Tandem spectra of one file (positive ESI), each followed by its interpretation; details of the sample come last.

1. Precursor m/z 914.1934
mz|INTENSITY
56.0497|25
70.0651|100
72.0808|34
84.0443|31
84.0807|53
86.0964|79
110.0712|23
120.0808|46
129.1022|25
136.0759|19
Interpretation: Low-mass fragments fit 110.0712 C5H8N3+, 86.0964 C5H12N+, 84.0807 C5H10N+, 84.0443 C4H6NO+, 72.0808 C4H10N+, 70.0651 C4H8N+, 56.0497 C3H6N+. Elutes at 326 s.

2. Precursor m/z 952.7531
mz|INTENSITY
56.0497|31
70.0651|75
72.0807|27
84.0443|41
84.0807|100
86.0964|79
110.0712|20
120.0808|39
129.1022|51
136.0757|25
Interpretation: Low-mass fragments fit 110.0712 C5H8N3+, 86.0964 C5H12N+, 84.0807 C5H10N+, 84.0443 C4H6NO+, 72.0807 C4H10N+, 70.0651 C4H8N+, 56.0497 C3H6N+. Elutes at 327 s.

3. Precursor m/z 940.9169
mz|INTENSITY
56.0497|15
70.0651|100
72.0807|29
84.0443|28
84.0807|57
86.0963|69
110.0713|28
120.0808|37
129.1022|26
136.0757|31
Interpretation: Low-mass fragments fit 110.0713 C5H8N3+, 86.0963 C5H12N+, 84.0807 C5H10N+, 84.0443 C4H6NO+, 72.0807 C4H10N+, 70.0651 C4H8N+, 56.0497 C3H6N+. Elutes at 329 s.

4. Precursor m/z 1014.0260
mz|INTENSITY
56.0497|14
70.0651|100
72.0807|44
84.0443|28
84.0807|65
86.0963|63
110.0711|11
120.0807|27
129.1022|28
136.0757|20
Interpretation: Low-mass fragments fit 110.0711 C5H8N3+, 86.0963 C5H12N+, 84.0807 C5H10N+, 84.0443 C4H6NO+, 72.0807 C4H10N+, 70.0651 C4H8N+, 56.0497 C3H6N+. Elutes at 329 s.

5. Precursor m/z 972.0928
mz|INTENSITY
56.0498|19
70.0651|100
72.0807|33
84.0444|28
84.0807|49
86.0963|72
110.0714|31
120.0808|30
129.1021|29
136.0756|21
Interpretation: Low-mass fragments fit 110.0714 C5H8N3+, 86.0963 C5H12N+, 84.0807 C5H10N+, 84.0444 C4H6NO+, 72.0807 C4H10N+, 70.0651 C4H8N+, 56.0498 C3H6N+. Elutes at 330 s.

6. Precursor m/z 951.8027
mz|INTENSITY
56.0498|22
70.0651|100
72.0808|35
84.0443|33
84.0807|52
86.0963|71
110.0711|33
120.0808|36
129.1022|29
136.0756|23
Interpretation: Low-mass fragments fit 110.0711 C5H8N3+, 86.0963 C5H12N+, 84.0807 C5H10N+, 84.0443 C4H6NO+, 72.0808 C4H10N+, 70.0651 C4H8N+, 56.0498 C3H6N+. Elutes at 331 s.

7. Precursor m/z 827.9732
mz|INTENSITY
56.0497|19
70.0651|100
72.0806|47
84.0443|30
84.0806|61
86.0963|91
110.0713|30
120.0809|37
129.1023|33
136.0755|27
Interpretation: Low-mass fragments fit 110.0713 C5H8N3+, 86.0963 C5H12N+, 84.0806 C5H10N+, 84.0443 C4H6NO+, 72.0806 C4H10N+, 70.0651 C4H8N+, 56.0497 C3H6N+. Elutes at 331 s.

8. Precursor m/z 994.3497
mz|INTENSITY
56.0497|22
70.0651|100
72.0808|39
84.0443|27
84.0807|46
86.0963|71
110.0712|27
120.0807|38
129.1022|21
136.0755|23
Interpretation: Low-mass fragments fit 110.0712 C5H8N3+, 86.0963 C5H12N+, 84.0807 C5H10N+, 84.0443 C4H6NO+, 72.0808 C4H10N+, 70.0651 C4H8N+, 56.0497 C3H6N+. Elutes at 331 s.

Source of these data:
Source: Mus musculus
Acquired on: Q Exactive
Study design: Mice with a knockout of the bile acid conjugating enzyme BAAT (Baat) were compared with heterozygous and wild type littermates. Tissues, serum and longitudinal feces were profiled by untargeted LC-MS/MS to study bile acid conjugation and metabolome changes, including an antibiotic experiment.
This injection: genotype: Baat knockout; extract: 70% methanol; material: liver
Title: BAAT knockout mouse metabolome
Tags: Mouse, bile acid, BAAT
MassIVE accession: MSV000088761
